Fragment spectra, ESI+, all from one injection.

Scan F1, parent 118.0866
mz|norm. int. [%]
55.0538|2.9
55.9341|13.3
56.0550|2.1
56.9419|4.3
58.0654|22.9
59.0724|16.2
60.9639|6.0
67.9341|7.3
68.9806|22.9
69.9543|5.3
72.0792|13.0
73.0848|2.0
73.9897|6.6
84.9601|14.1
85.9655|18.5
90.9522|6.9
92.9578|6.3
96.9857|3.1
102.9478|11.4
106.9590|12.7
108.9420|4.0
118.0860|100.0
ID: Best ion formula, uncertain: C5H12NO2+. It comes off at 3.3 min.

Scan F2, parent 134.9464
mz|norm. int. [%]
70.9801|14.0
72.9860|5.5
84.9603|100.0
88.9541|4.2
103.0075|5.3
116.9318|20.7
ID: Reads as inorganic or metal-containing ion. (p = 0.80). It comes off at 3.3 min.

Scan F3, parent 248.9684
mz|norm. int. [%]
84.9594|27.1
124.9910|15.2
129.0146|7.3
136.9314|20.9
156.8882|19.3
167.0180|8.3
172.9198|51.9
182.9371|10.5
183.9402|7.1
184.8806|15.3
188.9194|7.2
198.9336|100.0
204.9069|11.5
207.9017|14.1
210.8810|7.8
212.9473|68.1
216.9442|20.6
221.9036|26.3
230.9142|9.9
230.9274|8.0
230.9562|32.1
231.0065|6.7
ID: Precursor loses H2O to 230.9562, 2 H2O to 212.9473. It comes off at 3.3 min.

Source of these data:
Instrument: 6545 Q-TOF LC/MS
Study design: Bronchoalveolar lavage fluid from mice with or without induced acute respiratory distress syndrome (ARDS) was profiled by untargeted LC-MS/MS. ARDS mice received sham, LPS, or engineered extracellular vesicles (IL4 or IL10) treatments, compared with healthy controls.
Run type: blank
Project: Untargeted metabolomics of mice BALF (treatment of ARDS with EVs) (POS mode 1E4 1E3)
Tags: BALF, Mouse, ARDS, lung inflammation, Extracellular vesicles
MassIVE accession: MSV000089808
